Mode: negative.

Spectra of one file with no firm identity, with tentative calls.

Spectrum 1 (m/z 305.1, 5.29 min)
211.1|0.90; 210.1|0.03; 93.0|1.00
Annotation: The ion is C20H17O3-.

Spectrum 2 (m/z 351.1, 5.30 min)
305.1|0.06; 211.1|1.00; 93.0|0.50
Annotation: Fragments: 305.1 C20H17O3-, 211.1 C14H11O2-. Best ion formula, uncertain: C21H19O5-.

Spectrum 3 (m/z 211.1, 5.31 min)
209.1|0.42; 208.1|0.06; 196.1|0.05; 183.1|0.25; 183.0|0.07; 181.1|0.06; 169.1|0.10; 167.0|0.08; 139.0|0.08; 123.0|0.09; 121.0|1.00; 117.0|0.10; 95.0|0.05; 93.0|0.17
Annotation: Best ion formula, uncertain: C11H15O4-.

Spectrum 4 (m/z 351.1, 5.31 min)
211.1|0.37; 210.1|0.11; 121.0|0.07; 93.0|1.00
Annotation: Best ion formula, uncertain: C21H19O5-. This scan alone may not settle the call.

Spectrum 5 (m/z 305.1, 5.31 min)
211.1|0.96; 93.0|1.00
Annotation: The ion is C20H17O3-.

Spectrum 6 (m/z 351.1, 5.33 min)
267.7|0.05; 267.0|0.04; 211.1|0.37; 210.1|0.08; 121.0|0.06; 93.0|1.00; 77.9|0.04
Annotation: Best ion formula, uncertain: C21H19O5-. This scan alone may not settle the call.

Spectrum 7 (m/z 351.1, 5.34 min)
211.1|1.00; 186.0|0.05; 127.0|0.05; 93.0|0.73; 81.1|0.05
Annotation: Best ion formula, uncertain: C21H19O5-.

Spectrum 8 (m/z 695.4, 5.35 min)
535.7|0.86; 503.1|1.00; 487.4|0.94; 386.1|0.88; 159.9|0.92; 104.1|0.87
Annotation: Best ion formula, uncertain: C37H59O12-. This scan alone may not settle the call.

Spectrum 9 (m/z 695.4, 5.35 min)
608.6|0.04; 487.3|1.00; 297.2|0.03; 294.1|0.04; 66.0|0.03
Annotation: Best ion formula, uncertain: C37H59O12-.
Structure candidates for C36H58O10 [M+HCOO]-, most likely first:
- Pedunculoside, CC1CCC2(C(=O)OC3OC(CO)C(O)C(O)C3O)CCC3(C)C(=CCC4C5(C)CCC(O)C(C)(CO)C5CCC43C)C2C1(C)O, p=12%
- something else, p=88%

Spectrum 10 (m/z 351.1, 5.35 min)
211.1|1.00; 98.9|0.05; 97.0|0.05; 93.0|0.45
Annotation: Fragment formulas: 211.1 C14H11O2-, 97.0 C4HO3-. Best ion formula, uncertain: C21H19O5-.

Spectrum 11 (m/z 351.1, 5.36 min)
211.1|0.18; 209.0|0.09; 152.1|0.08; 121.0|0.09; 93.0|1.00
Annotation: Best ion formula, uncertain: C21H19O5-. This scan alone may not settle the call.

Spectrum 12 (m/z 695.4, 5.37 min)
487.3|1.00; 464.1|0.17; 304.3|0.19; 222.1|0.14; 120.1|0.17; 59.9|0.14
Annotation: Best ion formula, uncertain: C37H59O12-.
Structure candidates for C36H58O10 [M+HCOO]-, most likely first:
- Pedunculoside, CC1CCC2(C(=O)OC3OC(CO)C(O)C(O)C3O)CCC3(C)C(=CCC4C5(C)CCC(O)C(C)(CO)C5CCC43C)C2C1(C)O, p=12%
- something else, p=88%

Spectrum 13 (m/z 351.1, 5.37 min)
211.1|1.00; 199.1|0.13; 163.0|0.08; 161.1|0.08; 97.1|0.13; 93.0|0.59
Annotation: Best ion formula, uncertain: C21H19O5-. This scan alone may not settle the call.

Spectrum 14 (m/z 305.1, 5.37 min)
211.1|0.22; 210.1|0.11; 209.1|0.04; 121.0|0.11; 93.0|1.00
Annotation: Fragments: 211.1 C14H11O2-, 209.1 C14H9O2-. The ion is C20H17O3-.

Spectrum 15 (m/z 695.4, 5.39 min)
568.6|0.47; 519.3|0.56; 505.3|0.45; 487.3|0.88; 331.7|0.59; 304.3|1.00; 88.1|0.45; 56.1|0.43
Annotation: Best ion formula, uncertain: C37H59O12-.

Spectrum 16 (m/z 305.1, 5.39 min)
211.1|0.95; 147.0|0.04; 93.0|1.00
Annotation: The ion is C20H17O3-.

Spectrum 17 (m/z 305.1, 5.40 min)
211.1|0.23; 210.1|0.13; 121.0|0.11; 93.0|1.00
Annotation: The ion is C20H17O3-.

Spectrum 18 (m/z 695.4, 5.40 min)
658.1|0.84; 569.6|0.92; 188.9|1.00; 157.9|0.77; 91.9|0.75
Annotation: Best ion formula, uncertain: C37H59O12-. This scan alone may not settle the call.

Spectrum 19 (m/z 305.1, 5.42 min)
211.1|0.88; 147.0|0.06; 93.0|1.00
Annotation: The ion is C20H17O3-.

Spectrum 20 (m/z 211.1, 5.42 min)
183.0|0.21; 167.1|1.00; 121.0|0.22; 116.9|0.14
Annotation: Best ion formula, uncertain: C11H15O4-.

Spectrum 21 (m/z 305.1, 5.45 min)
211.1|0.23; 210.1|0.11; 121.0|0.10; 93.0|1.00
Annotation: The ion is C20H17O3-.

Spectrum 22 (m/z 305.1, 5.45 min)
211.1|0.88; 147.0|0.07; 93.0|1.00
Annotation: The ion is C20H17O3-.

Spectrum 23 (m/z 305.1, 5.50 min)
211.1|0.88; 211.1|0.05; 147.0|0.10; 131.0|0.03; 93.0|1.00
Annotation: The ion is C20H17O3-.

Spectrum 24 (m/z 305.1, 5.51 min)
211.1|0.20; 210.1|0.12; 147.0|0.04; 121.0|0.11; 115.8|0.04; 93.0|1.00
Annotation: C20H17O3-; most likely C20H18O3 as [M-H]-. No structure assigned.

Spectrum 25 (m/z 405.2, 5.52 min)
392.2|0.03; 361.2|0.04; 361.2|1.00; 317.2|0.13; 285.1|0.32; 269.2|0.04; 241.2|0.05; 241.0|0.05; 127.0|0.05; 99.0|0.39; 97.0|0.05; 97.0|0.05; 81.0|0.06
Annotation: Fragment formulas: 361.2 C20H25O6-, 285.1 C18H21O3-, 241.2 C17H21O-. Best ion formula, uncertain: C21H25O8-.
